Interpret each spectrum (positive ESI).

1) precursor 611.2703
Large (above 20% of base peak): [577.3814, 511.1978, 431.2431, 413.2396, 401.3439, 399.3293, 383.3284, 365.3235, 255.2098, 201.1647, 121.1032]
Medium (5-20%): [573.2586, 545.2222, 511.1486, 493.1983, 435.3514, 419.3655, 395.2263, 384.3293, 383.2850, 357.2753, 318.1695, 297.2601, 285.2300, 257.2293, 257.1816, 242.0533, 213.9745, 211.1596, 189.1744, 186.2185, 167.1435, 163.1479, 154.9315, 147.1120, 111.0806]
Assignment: Low-mass fragments fit 147.1120 C6H15N2O2+, 121.1032 C9H13+. RT = 282 s

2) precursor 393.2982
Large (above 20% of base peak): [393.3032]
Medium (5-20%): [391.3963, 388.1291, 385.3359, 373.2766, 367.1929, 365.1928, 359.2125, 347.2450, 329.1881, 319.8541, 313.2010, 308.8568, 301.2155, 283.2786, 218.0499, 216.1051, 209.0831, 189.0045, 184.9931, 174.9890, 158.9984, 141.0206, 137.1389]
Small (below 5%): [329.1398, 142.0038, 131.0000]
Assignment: Ion formula probably C24H41O4+. This scan alone may not settle the call. RT = 448 s

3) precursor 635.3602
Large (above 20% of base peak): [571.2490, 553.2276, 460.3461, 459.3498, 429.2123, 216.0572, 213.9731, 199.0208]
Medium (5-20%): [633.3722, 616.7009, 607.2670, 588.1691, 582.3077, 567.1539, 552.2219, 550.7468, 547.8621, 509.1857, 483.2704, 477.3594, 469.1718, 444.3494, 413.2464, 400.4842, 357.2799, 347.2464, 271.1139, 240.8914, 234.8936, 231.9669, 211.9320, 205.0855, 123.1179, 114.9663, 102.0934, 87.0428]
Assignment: Low-mass fragments fit 123.1179 C9H15+, 87.0428 C4H7O2+. RT = 286 s

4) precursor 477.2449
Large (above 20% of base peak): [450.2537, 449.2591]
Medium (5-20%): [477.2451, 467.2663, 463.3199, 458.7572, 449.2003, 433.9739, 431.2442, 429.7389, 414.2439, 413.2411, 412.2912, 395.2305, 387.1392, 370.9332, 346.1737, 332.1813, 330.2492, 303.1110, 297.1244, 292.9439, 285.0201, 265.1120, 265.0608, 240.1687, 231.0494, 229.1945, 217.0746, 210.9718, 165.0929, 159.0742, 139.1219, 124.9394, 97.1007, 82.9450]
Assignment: Low-mass fragments fit 97.1007 C7H13+. RT = 312 s

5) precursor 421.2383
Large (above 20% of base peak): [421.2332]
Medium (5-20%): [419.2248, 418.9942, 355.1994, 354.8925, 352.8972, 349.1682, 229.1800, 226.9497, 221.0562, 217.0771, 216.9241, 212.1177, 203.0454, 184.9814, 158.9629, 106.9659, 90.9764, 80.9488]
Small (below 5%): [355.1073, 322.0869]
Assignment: Ion formula probably C18H39NaO7P+. This scan alone may not settle the call. RT = 631 s

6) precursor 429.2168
Large (above 20% of base peak): [257.2119 [C15H29O3+]]
Medium (5-20%): [427.3312, 425.0331, 400.1208, 398.1356, 397.1888 [C21H30KN2O3+ (loss of CH4O)], 393.2022, 385.0998, 363.1348, 360.0916, 345.1072, 344.1938, 315.2347 [C21H31O2+], 314.0843, 312.7702, 312.3143, 289.0701, 282.0387, 280.0711, 259.2146, 259.0822, 258.2184, 253.1957, 233.0922, 184.1772, 183.1704, 182.1100, 173.0211 [C5H10KO4+], 171.1211, 155.0121, 154.9412, 151.0710 [C4H11N2O4+], 136.9202, 135.0807 [C9H11O+], 126.0555 [C6H8NO2+], 124.1299]
Assignment: Ion formula probably C22H34KN2O4+. Another ion of the same compound would help confirm this. (p = 0.57). RT = 304 s

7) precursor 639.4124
Large (above 20% of base peak): [445.3658 [C29H49O3+], 165.0927 [C10H13O2+]]
Medium (5-20%): [606.1972, 598.3781, 593.4988, 587.1101, 584.1481, 583.1576, 578.9885, 543.3727 [C33H51O6+ (loss of C2H8O4)], 542.8320, 536.7205, 513.8285, 496.6926, 477.5692, 464.0874, 453.2539 [C24H37O8+], 441.0214, 437.1870, 427.3524, 423.3182, 371.1713 [C18H27O8+], 327.1953 [C21H27O3+], 278.0214, 243.2062, 227.1781 [C17H23+], 214.8857, 203.1933, 187.1062, 185.0407, 166.0930, 144.0840, 137.0996, 133.0314, 121.0693, 115.0747 [C6H11O2+]]
Assignment: Ion formula probably C35H59O10+. (p = 0.55). RT = 318 s

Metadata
Species: Homo sapiens
Mass spectrometer: impact
Study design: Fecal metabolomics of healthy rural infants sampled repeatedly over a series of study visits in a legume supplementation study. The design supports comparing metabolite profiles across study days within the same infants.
Run details: time: day 0; extract: ethanol-water (9:1); clinical group: healthy; method: C18 reverse phase, ESI positive, Maxis Impact HD; material: feces
Dataset: Malawi Legume Study
